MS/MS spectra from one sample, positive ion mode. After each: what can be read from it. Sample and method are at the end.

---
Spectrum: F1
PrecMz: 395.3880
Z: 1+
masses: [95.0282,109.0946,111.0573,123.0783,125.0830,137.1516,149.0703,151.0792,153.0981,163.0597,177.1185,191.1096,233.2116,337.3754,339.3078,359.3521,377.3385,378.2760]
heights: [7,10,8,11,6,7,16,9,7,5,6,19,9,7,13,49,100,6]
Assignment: The ion is C26H51O2+. A better scan would help confirm this. Much of the strong signal is not assigned to this ion. Elutes at 2793 s.

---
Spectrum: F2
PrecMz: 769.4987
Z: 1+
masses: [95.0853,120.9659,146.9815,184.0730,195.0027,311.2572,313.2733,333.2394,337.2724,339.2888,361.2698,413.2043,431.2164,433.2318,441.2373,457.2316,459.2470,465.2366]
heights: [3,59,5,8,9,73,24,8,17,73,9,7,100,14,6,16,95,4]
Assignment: Ion formula probably C40H75NaO10P+. Class: Glycerophospholipids. Elutes at 2802 s.
Fragment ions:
- 146.9815 = C2H5NaO4P+
- 195.0027 = C3H9NaO6P+
- 311.2572 = C19H35O3+
- 313.2733 = C19H37O3+
- 333.2394 = C19H34NaO3+
- 339.2888 = C21H39O3+
- 361.2698 = C21H38NaO3+
- 431.2164 = C19H37NaO7P+
- 433.2318 = C19H39NaO7P+
- 457.2316 = C21H39NaO7P+
- 459.2470 = C21H41NaO7P+
- 465.2366 = C23H39NaO6P+

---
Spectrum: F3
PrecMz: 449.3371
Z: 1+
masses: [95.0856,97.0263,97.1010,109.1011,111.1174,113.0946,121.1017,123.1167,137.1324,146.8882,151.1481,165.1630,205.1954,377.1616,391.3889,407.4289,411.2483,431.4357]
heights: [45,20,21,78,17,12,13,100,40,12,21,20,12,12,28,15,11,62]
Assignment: Fragments with one fitting formula: 165.1630 C12H21+, 151.1481 C11H19+, 137.1324 C10H17+, 123.1167 C9H15+, 121.1017 C9H13+, 111.1174 C8H15+, 109.1011 C8H13+, 97.1010 C7H13+, 95.0856 C7H11+. Elutes at 2810 s.

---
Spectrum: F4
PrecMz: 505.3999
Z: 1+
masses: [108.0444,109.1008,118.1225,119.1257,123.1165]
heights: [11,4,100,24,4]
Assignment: Fragments with one fitting formula: 118.1225 C6H16NO+, 108.0444 C6H6NO+. Formula candidates: C30H53N2O4+ (51% of fragment height). Elutes at 2834 s.

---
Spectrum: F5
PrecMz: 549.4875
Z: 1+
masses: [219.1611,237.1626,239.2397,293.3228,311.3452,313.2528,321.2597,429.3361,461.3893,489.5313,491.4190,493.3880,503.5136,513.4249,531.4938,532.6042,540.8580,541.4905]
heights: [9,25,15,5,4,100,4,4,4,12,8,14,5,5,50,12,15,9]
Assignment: The ion is C35H65O4+. A better scan would help confirm this. Much of the strong signal is not assigned to this ion. Elutes at 2836 s.

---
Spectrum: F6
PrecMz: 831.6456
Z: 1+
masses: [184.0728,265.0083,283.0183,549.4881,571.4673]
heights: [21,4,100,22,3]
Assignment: Ion formula probably C47H92O9P+. Much of the strong signal is not assigned to this ion. Elutes at 2843 s.

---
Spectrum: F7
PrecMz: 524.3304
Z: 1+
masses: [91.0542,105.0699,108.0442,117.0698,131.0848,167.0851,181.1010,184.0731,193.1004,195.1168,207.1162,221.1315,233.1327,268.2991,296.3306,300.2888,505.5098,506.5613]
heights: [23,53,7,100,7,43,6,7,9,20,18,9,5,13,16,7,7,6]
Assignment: Ion formula probably C39H42N+. Elutes at 2847 s.
Fragment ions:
- 91.0542 = C7H7+
- 105.0699 = C8H9+
- 117.0698 = C9H9+
- 131.0848 = C10H11+
- 167.0851 = C13H11+
- 181.1010 = C14H13+
- 193.1004 = C15H13+
- 195.1168 = C15H15+
- 207.1162 = C16H15+
- 221.1315 = C17H17+
- 233.1327 = C18H17+

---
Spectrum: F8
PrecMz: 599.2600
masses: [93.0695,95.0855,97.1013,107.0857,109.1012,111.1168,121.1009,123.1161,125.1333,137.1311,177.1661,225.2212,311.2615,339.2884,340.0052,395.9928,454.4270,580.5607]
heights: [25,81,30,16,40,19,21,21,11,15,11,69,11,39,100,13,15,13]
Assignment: Fragments with one fitting formula: 123.1161 C9H15+, 121.1009 C9H13+, 111.1168 C8H15+, 109.1012 C8H13+, 107.0857 C8H11+, 97.1013 C7H13+, 95.0855 C7H11+, 93.0695 C7H9+. Elutes at 2851 s.

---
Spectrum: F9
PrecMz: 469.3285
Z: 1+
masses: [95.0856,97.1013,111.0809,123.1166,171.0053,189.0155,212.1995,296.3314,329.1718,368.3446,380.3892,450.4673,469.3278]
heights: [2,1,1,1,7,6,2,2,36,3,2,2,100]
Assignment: Likely formula C28H46O4 ([M+Na]+, ion C28H46NaO4+). Class: Benzene and substituted derivatives. Elutes at 2854 s.
Fragment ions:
- 95.0856 = C7H11+
- 189.0155 = C8H6NaO4+
- 329.1718 = C18H26NaO4+ (C10H20 lost)
- 469.3278 = C28H46NaO4+ precursor
Candidates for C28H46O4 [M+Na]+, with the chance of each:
- Didecyl phthalate, CCCCCCCCCCOC(=O)c1ccccc1C(=O)OCCCCCCCCCC (7%)
- bis(2-propylheptyl) benzene-1,2-dicarboxylate, CCCCCC(CCC)COC(=O)c1ccccc1C(=O)OCC(CCC)CCCCC (5%)
- CCCC(C)CCCCCOC(=O)c1ccccc1C(=O)OCCCCCCCC(C)C (4%)
- not listed (84%)

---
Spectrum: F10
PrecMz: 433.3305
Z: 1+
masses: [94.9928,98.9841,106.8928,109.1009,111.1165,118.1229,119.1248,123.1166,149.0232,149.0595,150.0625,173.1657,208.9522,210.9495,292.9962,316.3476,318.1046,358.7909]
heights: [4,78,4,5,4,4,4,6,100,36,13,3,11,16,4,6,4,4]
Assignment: Ion formula probably C27H45O4+. Elutes at 2859 s.
Fragment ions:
- 109.1009 = C8H13+
- 123.1166 = C9H15+
- 149.0232 = C8H5O3+
- 149.0595 = C9H9O2+
Candidates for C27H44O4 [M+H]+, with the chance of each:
- 2-O-decyl 1-O-nonyl benzene-1,2-dicarboxylate, CCCCCCCCCCOC(=O)c1ccccc1C(=O)OCCCCCCCCC (16%)
- not listed (84%)

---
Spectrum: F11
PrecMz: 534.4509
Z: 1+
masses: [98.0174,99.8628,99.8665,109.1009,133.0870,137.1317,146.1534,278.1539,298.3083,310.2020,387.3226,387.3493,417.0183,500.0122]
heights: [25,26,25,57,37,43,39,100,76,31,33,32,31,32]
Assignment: Ion formula probably C33H60NO4+. Elutes at 2862 s.

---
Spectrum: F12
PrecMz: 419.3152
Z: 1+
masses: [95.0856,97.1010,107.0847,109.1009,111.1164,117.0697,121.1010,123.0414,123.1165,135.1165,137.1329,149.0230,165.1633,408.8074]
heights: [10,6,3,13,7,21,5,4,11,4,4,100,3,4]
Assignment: Likely formula C26H42O4 ([M+H]+, ion C26H43O4+). Class: Benzene and substituted derivatives. Elutes at 2885 s.
Fragment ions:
- 95.0856 = C7H11+
- 97.1010 = C7H13+
- 109.1009 = C8H13+
- 111.1164 = C8H15+
- 117.0697 = C9H9+
- 121.1010 = C9H13+
- 123.1165 = C9H15+
- 149.0230 = C8H5O3+
Candidates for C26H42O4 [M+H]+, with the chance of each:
- Diisononyl phthalate, CC(C)CCCCCCOC(=O)c1ccccc1C(=O)OCCCCCCC(C)C (30%)
- 2-(16-methylheptadecoxycarbonyl)benzoic acid, CC(C)CCCCCCCCCCCCCCCOC(=O)c1ccccc1C(=O)O (5%)
- Octyl decyl phthalate, CCCCCCCCCCOC(=O)c1ccccc1C(=O)OCCCCCCCC (3%)
- not listed (62%)

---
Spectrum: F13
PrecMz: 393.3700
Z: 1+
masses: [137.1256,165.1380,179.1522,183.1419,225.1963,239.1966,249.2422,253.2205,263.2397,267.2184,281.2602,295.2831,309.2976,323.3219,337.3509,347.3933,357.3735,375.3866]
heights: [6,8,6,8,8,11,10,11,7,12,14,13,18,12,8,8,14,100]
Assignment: Ion formula probably C26H49O2+. A better scan would help confirm this. Much of the strong signal is not assigned to this ion. Elutes at 2888 s.

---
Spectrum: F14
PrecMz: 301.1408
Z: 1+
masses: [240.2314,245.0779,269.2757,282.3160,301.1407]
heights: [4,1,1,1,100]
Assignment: Likely formula C16H22O4 ([M+Na]+, ion C16H22NaO4+). Elutes at 2898 s.

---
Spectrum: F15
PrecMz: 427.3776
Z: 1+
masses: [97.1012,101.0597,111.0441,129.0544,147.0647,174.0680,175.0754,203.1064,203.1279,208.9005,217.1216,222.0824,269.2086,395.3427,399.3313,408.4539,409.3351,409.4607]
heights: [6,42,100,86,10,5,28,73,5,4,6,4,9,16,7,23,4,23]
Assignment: Likely formula C26H50O4 ([M+H]+, ion C26H51O4+). Class: Fatty Acyls. Elutes at 2905 s.
Fragment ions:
- 97.1012 = C7H13+
- 101.0597 = C5H9O2+
- 111.0441 = C6H7O2+
- 129.0544 = C6H9O3+
- 147.0647 = C6H11O4+
- 203.1279 = C10H19O4+
Candidates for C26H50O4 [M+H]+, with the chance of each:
- bis(8-methylnonyl) hexanedioate, CC(C)CCCCCCCOC(=O)CCCCC(=O)OCCCCCCCC(C)C (21%)
- didecyl hexanedioate, CCCCCCCCCCOC(=O)CCCCC(=O)OCCCCCCCCCC (8%)
- bis(5-methyl-2-propan-2-ylhexyl) hexanedioate, CC(C)CCC(COC(=O)CCCCC(=O)OCC(CCC(C)C)C(C)C)C(C)C (3%)
- not listed (68%)

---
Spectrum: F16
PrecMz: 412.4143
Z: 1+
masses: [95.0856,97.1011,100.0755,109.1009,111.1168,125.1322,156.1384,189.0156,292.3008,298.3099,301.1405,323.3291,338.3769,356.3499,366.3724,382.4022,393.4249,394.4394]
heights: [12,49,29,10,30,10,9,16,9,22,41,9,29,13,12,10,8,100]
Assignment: Precursor loses C2H6O to 366.3724. Fragments with one fitting formula: 156.1384 C9H18NO+, 125.1322 C9H17+, 111.1168 C8H15+, 109.1009 C8H13+, 97.1011 C7H13+, 95.0856 C7H11+. Elutes at 2914 s.

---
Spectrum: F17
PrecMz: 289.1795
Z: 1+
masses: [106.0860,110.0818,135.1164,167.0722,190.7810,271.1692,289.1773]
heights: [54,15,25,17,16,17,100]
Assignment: Ion formula probably C18H25O3+. Elutes at 2919 s.

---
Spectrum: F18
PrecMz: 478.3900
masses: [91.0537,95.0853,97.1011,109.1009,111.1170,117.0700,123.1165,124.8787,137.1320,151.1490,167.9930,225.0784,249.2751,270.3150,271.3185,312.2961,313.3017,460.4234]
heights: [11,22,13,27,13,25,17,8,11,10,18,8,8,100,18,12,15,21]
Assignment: Fragments with one fitting formula: 137.1320 C10H17+, 123.1165 C9H15+, 117.0700 C9H9+, 111.1170 C8H15+, 109.1009 C8H13+, 97.1011 C7H13+, 95.0853 C7H11+, 91.0537 C7H7+. Formula candidates: C29H52NO4+ (59% of fragment height). Elutes at 2920 s.

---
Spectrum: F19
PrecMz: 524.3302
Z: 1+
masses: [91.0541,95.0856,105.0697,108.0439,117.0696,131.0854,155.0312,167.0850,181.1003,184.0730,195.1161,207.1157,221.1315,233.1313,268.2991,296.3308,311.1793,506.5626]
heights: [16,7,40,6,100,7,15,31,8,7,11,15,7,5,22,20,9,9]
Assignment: Ion formula probably C39H42N+. Elutes at 2923 s.
Fragment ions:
- 91.0541 = C7H7+
- 95.0856 = C7H11+
- 105.0697 = C8H9+
- 117.0696 = C9H9+
- 131.0854 = C10H11+
- 167.0850 = C13H11+
- 181.1003 = C14H13+
- 195.1161 = C15H15+
- 207.1157 = C16H15+
- 221.1315 = C17H17+
- 233.1313 = C18H17+
- 311.1793 = C24H23+

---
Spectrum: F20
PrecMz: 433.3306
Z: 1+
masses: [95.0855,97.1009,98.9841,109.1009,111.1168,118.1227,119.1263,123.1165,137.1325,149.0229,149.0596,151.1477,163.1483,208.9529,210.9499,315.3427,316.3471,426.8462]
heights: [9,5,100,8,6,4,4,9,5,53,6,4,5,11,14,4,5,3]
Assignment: Ion formula probably C27H45O4+. Elutes at 2926 s.

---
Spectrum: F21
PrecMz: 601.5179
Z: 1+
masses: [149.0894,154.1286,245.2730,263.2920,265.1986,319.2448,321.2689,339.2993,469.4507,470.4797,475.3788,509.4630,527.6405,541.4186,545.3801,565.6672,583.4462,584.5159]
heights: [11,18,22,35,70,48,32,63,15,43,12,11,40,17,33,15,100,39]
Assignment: Ion formula probably C39H69O4+. A better scan would help confirm this. Much of the strong signal is not assigned to this ion. Elutes at 2935 s.

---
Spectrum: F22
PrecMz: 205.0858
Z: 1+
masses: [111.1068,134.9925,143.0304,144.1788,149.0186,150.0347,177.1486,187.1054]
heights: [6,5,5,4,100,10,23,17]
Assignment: Likely formula C12H12O3 ([M+H]+, ion C12H13O3+). Much of the strong signal is not assigned to this ion. Elutes at 2942 s.

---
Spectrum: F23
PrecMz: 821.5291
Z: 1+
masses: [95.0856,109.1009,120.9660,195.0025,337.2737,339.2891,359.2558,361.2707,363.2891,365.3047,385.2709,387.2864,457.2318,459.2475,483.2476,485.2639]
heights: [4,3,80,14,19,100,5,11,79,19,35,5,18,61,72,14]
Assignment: Ion formula probably C44H79NaO10P+. Elutes at 2950 s.
Fragment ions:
- 95.0856 = C7H11+
- 195.0025 = C3H9NaO6P+
- 337.2737 = C21H37O3+
- 339.2891 = C21H39O3+
- 361.2707 = C21H38NaO3+
- 363.2891 = C23H39O3+
- 365.3047 = C23H41O3+
- 387.2864 = C23H40NaO3+
- 457.2318 = C21H39NaO7P+
- 459.2475 = C21H41NaO7P+

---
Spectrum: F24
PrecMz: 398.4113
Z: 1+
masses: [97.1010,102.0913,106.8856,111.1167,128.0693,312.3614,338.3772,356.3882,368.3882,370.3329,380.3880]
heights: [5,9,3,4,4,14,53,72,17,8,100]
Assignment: Fragments with one fitting formula: 102.0913 C5H12NO+, 97.1010 C7H13+. Elutes at 2963 s.

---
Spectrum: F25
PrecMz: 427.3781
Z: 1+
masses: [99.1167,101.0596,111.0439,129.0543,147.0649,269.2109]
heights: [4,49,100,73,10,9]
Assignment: Likely formula C26H50O4 ([M+H]+, ion C26H51O4+). Class: Fatty Acyls. Elutes at 2966 s.
Fragment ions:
- 99.1167 = C7H15+
- 101.0596 = C5H9O2+
- 111.0439 = C6H7O2+
- 129.0543 = C6H9O3+
- 147.0649 = C6H11O4+
- 269.2109 = C16H29O3+ (C10H22O lost)
Candidates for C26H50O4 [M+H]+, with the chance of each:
- bis(8-methylnonyl) hexanedioate, CC(C)CCCCCCCOC(=O)CCCCC(=O)OCCCCCCCC(C)C (21%)
- didecyl hexanedioate, CCCCCCCCCCOC(=O)CCCCC(=O)OCCCCCCCCCC (8%)
- bis(5-methyl-2-propan-2-ylhexyl) hexanedioate, CC(C)CCC(COC(=O)CCCCC(=O)OCC(CCC(C)C)C(C)C)C(C)C (3%)
- not listed (68%)

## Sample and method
Sample origin: Homo sapiens
MS platform: LTQ Orbitrap Velos
Study design: Lipidomics of primary human airway epithelial cells infected with recombinant icMERS-CoV or mock-treated, sampled over a 0 to 48 h time course. The design compares infected with time-matched mock cells to define the host lipid response.
Time: 48 h
Method: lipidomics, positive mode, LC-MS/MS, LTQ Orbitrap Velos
Treatment: mock infection
Material: primary human airway epithelial cells
Extract: MPLEx chloroform/methanol, lipid phase
Project: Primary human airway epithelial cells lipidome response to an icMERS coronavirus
